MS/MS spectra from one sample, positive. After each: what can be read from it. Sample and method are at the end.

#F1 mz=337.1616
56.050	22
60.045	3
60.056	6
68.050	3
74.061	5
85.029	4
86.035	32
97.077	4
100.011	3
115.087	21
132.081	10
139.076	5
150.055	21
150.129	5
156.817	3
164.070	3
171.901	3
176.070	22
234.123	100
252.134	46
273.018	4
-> Fragments with one fitting formula: 132.081 C9H10N+, 115.087 C5H11N2O+. Ranked ion formulas (unconfirmed): C14H21N6O4+ (67% of fragment height). Energy setting: 27.5.

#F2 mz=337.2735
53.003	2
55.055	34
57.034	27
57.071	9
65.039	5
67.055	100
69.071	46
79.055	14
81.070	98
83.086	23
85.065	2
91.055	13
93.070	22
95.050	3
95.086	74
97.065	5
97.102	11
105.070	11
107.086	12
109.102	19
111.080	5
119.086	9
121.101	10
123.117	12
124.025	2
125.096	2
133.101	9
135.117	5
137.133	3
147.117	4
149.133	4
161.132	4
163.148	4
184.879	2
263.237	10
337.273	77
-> Likely the lipid MG 18:2 (C21H38O4, [M+H-H2O]+). Confidence 0.70. Energy setting: 27.5.
Assigned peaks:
- 55.055 C4H7+
- 57.034 C3H5O+
- 57.071 C4H9+
- 65.039 C5H5+
- 67.055 C5H7+
- 69.071 C5H9+
- 79.055 C6H7+
- 81.070 C6H9+
- 83.086 C6H11+
- 91.055 C7H7+
- 93.070 C7H9+
- 95.086 C7H11+
- 97.065 C6H9O+
- 97.102 C7H13+
- 105.070 C8H9+
- 107.086 C8H11+
- 109.102 C8H13+
- 111.080 C7H11O+
- 119.086 C9H11+
- 121.101 C9H13+
- 123.117 C9H15+
- 133.101 C10H13+
- 135.117 C10H15+
- 147.117 C11H15+
- 149.133 C11H17+
- 161.132 C12H17+
- 163.148 C12H19+
- 263.237 C18H31O+ (loss of C3H6O2)
- 337.273 C21H37O3+ precursor

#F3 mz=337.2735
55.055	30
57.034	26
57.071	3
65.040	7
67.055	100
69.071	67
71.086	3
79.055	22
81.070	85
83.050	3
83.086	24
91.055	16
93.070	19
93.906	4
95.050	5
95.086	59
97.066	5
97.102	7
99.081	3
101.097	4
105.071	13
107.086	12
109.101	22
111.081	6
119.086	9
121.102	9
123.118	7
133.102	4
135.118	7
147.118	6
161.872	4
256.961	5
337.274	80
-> Likely the lipid MG 18:2 (C21H38O4, [M+H-H2O]+). Confidence 0.70. Energy setting: 27.5.
Assigned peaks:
- 55.055 C4H7+
- 57.034 C3H5O+
- 65.040 C5H5+
- 67.055 C5H7+
- 69.071 C5H9+
- 79.055 C6H7+
- 81.070 C6H9+
- 83.086 C6H11+
- 91.055 C7H7+
- 93.070 C7H9+
- 95.050 C6H7O+
- 95.086 C7H11+
- 97.066 C6H9O+
- 97.102 C7H13+
- 101.097 C6H13O+
- 105.071 C8H9+
- 107.086 C8H11+
- 109.101 C8H13+
- 111.081 C7H11O+
- 119.086 C9H11+
- 121.102 C9H13+
- 123.118 C9H15+
- 133.102 C10H13+
- 135.118 C10H15+
- 147.118 C11H15+
- 337.274 C21H37O3+ precursor

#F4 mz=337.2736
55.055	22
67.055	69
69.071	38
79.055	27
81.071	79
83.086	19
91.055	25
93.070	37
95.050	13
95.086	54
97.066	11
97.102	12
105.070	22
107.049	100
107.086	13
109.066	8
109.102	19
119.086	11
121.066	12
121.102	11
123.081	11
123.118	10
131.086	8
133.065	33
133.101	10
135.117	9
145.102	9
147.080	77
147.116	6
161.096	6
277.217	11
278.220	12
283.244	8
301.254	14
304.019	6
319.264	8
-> Tentatively the lipid MG 18:2 (C21H38O4, [M+H-H2O]+). Confidence 0.64. Energy setting: 27.5.
Assigned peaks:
- 55.055 C4H7+
- 67.055 C5H7+
- 69.071 C5H9+
- 79.055 C6H7+
- 81.071 C6H9+
- 83.086 C6H11+
- 91.055 C7H7+
- 93.070 C7H9+
- 95.050 C6H7O+
- 95.086 C7H11+
- 97.066 C6H9O+
- 97.102 C7H13+
- 105.070 C8H9+
- 107.049 C7H7O+
- 107.086 C8H11+
- 109.066 C7H9O+
- 109.102 C8H13+
- 119.086 C9H11+
- 121.066 C8H9O+
- 121.102 C9H13+
- 123.081 C8H11O+
- 123.118 C9H15+
- 131.086 C10H11+
- 133.065 C9H9O+
- 133.101 C10H13+
- 135.117 C10H15+
- 145.102 C11H13+
- 147.080 C10H11O+
- 161.096 C11H13O+
- 277.217 C18H29O2+ (loss of C3H8O)
- 301.254 C21H33O+ (loss of 2 H2O)
- 319.264 C21H35O2+ (loss of H2O)

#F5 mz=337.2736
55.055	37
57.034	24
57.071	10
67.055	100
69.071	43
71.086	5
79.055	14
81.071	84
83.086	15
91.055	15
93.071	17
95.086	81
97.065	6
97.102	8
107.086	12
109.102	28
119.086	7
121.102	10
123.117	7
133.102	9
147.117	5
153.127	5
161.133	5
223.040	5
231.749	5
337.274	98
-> Likely the lipid MG 18:2 (C21H38O4, [M+H-H2O]+). Confidence 0.70. Energy setting: 27.5.
Assigned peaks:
- 55.055 C4H7+
- 57.034 C3H5O+
- 57.071 C4H9+
- 67.055 C5H7+
- 69.071 C5H9+
- 71.086 C5H11+
- 79.055 C6H7+
- 81.071 C6H9+
- 83.086 C6H11+
- 91.055 C7H7+
- 93.071 C7H9+
- 95.086 C7H11+
- 97.065 C6H9O+
- 97.102 C7H13+
- 107.086 C8H11+
- 109.102 C8H13+
- 119.086 C9H11+
- 121.102 C9H13+
- 123.117 C9H15+
- 133.102 C10H13+
- 147.117 C11H15+
- 153.127 C10H17O+
- 161.133 C12H17+
- 337.274 C21H37O3+ precursor

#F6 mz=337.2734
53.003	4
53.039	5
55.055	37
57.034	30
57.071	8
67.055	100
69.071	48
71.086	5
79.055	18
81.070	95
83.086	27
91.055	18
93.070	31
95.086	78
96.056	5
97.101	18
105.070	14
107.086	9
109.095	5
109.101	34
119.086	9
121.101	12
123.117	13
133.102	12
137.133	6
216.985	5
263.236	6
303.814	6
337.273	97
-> Tentatively the lipid MG 18:2 (C21H38O4, [M+H-H2O]+). Confidence 0.70. Energy setting: 27.5.
Assigned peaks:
- 53.003 C3HO+
- 53.039 C4H5+
- 55.055 C4H7+
- 57.034 C3H5O+
- 57.071 C4H9+
- 67.055 C5H7+
- 69.071 C5H9+
- 71.086 C5H11+
- 79.055 C6H7+
- 81.070 C6H9+
- 83.086 C6H11+
- 91.055 C7H7+
- 93.070 C7H9+
- 95.086 C7H11+
- 97.101 C7H13+
- 105.070 C8H9+
- 107.086 C8H11+
- 109.101 C8H13+
- 119.086 C9H11+
- 121.101 C9H13+
- 123.117 C9H15+
- 133.102 C10H13+
- 137.133 C10H17+
- 337.273 C21H37O3+ precursor

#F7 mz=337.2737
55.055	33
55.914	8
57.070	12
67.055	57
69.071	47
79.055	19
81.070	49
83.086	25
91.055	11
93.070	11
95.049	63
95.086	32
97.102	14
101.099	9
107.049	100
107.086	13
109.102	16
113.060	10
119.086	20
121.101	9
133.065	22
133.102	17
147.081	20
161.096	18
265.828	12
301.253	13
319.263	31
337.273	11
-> Ion formula probably C21H37O3+. The call may need more than this one scan. Confidence 0.68. Energy setting: 27.5.
Assigned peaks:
- 55.055 C4H7+
- 57.070 C4H9+
- 67.055 C5H7+
- 69.071 C5H9+
- 79.055 C6H7+
- 81.070 C6H9+
- 83.086 C6H11+
- 91.055 C7H7+
- 93.070 C7H9+
- 95.049 C6H7O+
- 95.086 C7H11+
- 97.102 C7H13+
- 107.049 C7H7O+
- 107.086 C8H11+
- 109.102 C8H13+
- 113.060 C6H9O2+
- 119.086 C9H11+
- 121.101 C9H13+
- 133.065 C9H9O+
- 133.102 C10H13+
- 147.081 C10H11O+
- 161.096 C11H13O+
- 301.253 C21H33O+ (loss of 2 H2O)
- 319.263 C21H35O2+ (loss of H2O)
- 337.273 C21H37O3+ precursor

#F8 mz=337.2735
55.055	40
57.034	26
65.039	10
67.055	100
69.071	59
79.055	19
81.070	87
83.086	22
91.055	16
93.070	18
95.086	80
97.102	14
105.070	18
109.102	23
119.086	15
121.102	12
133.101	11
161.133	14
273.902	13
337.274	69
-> Tentatively the lipid MG 18:2 (C21H38O4, [M+H-H2O]+). Confidence 0.69. Energy setting: 27.5.
Assigned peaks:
- 55.055 C4H7+
- 57.034 C3H5O+
- 65.039 C5H5+
- 67.055 C5H7+
- 69.071 C5H9+
- 79.055 C6H7+
- 81.070 C6H9+
- 83.086 C6H11+
- 91.055 C7H7+
- 93.070 C7H9+
- 95.086 C7H11+
- 97.102 C7H13+
- 105.070 C8H9+
- 109.102 C8H13+
- 119.086 C9H11+
- 121.102 C9H13+
- 133.101 C10H13+
- 161.133 C12H17+
- 337.274 C21H37O3+ precursor

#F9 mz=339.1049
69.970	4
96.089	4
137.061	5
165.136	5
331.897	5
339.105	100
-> Ion formula probably C14H20NaO8+. Energy setting: 27.5.

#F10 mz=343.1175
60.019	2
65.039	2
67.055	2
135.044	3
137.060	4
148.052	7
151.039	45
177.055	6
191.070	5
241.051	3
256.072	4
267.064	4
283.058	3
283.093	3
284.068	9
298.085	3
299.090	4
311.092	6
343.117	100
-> C19H19O6+; most likely C19H18O6 as [M+H]+. No structure assigned. Confidence 0.74. Energy setting: 27.5.
Assigned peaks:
- 65.039 C5H5+
- 67.055 C5H7+
- 135.044 C8H7O2+
- 137.060 C8H9O2+
- 148.052 C9H8O2+•
- 151.039 C8H7O3+
- 177.055 C10H9O3+
- 191.070 C11H11O3+
- 284.068 C16H12O5+•
- 311.092 C18H15O5+ (loss of CH4O)
- 343.117 C19H19O6+ precursor

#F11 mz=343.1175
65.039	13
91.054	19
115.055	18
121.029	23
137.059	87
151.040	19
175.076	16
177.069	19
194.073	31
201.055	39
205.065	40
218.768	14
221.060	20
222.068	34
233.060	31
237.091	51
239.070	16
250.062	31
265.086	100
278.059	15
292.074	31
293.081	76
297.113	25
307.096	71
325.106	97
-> [M+H]+ of C19H18O6; a weak lead is Decarboxylated 8,5'-diferulic acid, COc1cc(C=Cc2cc(C=CC(=O)O)cc(OC)c2O)ccc1O or something close to it. Confidence 0.54. Energy setting: 27.5.
Assigned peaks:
- 65.039 C5H5+
- 91.054 C7H7+
- 115.055 C9H7+
- 121.029 C7H5O2+
- 137.059 C8H9O2+
- 151.040 C8H7O3+
- 175.076 C11H11O2+
- 177.069 C14H9+
- 194.073 C14H10O+•
- 201.055 C12H9O3+
- 205.065 C15H9O+
- 221.060 C15H9O2+
- 222.068 C15H10O2+•
- 233.060 C16H9O2+
- 237.091 C16H13O2+
- 239.070 C15H11O3+
- 250.062 C16H10O3+•
- 265.086 C17H13O3+ (loss of C2H6O3)
- 292.074 C18H12O4+•
- 293.081 C18H13O4+ (loss of CH6O2)
- 297.113 C18H17O4+ (loss of CH2O2)
- 307.096 C19H15O4+ (loss of 2 H2O)
Candidates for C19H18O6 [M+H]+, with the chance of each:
- Decarboxylated 8,5'-diferulic acid, COc1cc(C=Cc2cc(C=CC(=O)O)cc(OC)c2O)ccc1O 0.08
- COc1cc(C=Cc2cc(O)c(OC)cc2C=CC(=O)O)ccc1O 0.08
- none of these 0.84

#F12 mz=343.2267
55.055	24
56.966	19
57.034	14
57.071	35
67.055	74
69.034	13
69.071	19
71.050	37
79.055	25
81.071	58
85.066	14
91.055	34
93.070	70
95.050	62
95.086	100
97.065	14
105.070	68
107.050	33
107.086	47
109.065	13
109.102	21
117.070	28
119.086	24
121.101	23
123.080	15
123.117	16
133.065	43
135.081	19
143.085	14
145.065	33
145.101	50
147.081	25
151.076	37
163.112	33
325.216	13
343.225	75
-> Mass differences fit H2O to 325.216. Fragments with one fitting formula: 163.112 C11H15O+, 151.076 C9H11O2+, 143.085 C11H11+, 135.081 C9H11O+, 123.117 C9H15+, 123.080 C8H11O+, 121.101 C9H13+, 119.086 C9H11+, 117.070 C9H9+, 109.102 C8H13+, 107.086 C8H11+, 107.050 C7H7O+, 105.070 C8H9+, 97.065 C6H9O+, 95.086 C7H11+, 95.050 C6H7O+, 93.070 C7H9+, 91.055 C7H7+, 81.071 C6H9+, 79.055 C6H7+, 69.034 C4H5O+. Often a marker: 91.055 (benzyl or tropylium); isomers are possible. Energy setting: 27.5.

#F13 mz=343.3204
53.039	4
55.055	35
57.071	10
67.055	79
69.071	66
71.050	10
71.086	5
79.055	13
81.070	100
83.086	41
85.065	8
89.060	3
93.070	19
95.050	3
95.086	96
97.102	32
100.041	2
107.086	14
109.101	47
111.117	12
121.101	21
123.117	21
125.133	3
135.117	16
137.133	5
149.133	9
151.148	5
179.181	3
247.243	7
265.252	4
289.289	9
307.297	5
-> C21H43O3+; most likely C21H42O3 as [M+H]+. No structure assigned. Confidence 0.84. Energy setting: 27.5.
Assigned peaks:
- 55.055 C4H7+
- 57.071 C4H9+
- 67.055 C5H7+
- 69.071 C5H9+
- 71.050 C4H7O+
- 71.086 C5H11+
- 79.055 C6H7+
- 81.070 C6H9+
- 83.086 C6H11+
- 85.065 C5H9O+
- 93.070 C7H9+
- 95.086 C7H11+
- 97.102 C7H13+
- 107.086 C8H11+
- 109.101 C8H13+
- 111.117 C8H15+
- 121.101 C9H13+
- 123.117 C9H15+
- 135.117 C10H15+
- 137.133 C10H17+
- 149.133 C11H17+
- 151.148 C11H19+
- 247.243 C18H31+ (loss of C3H12O3)
- 289.289 C21H37+ (loss of 3 H2O)

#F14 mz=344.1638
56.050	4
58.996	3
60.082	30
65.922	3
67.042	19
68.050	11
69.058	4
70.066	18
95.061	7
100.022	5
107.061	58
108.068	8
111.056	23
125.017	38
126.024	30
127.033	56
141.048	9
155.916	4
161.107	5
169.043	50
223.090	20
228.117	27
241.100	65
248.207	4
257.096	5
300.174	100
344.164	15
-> Ion formula probably C15H26N3O4S+. Confidence 0.63. Energy setting: 27.5.
Assigned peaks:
- 60.082 C3H10N+
- 68.050 C4H6N+
- 70.066 C4H8N+
- 95.061 C5H7N2+
- 100.022 C4H6NS+
- 107.061 C6H7N2+
- 111.056 C5H7N2O+
- 125.017 C5H5N2S+
- 126.024 C5H6N2S+•
- 127.033 C5H7N2S+
- 141.048 C6H9N2S+
- 161.107 C10H13N2+
- 169.043 C7H9N2OS+
- 223.090 C11H15N2OS+
- 228.117 C10H18N3OS+
- 241.100 C11H17N2O2S+
- 257.096 C11H17N2O3S+ (loss of C4H9NO)
- 300.174 C14H26N3O2S+ (loss of CO2)
- 344.164 C15H26N3O4S+ precursor

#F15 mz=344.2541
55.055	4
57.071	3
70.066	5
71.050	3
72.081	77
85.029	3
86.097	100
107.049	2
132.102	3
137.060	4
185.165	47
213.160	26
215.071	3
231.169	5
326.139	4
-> [M+H]+ of C17H33N3O4; a weak lead is Val-Leu-Ile, CCC(C)C(NC(=O)C(CC(C)C)NC(=O)C(N)C(C)C)C(=O)O or something close to it. Class: Polypeptides. Confidence 0.51. Energy setting: 27.5.
Assigned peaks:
- 55.055 C4H7+
- 70.066 C4H8N+
- 72.081 C4H10N+
- 86.097 C5H12N+
- 185.165 C10H21N2O+
- 213.160 C11H21N2O2+
Candidates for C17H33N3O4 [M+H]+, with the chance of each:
- Val-Ile-Ile, CCC(C)C(NC(=O)C(NC(=O)C(N)C(C)C)C(C)CC)C(=O)O 0.06
- Val-Ile-Leu, CCC(C)C(NC(=O)C(N)C(C)C)C(=O)NC(CC(C)C)C(=O)O 0.04
- Val-Leu-Ile, CCC(C)C(NC(=O)C(CC(C)C)NC(=O)C(N)C(C)C)C(=O)O 0.03
- none of these 0.87

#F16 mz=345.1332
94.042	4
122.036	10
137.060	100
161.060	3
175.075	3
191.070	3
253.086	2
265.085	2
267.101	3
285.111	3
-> C19H21O6+; most likely C19H20O6 as [M+H]+. No structure assigned. Confidence 0.71. Energy setting: 27.5.
Assigned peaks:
- 122.036 C7H6O2+•
- 137.060 C8H9O2+

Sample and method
Species named by the depositors: Ginkgo biloba
Acquired on: Q Exactive
Study: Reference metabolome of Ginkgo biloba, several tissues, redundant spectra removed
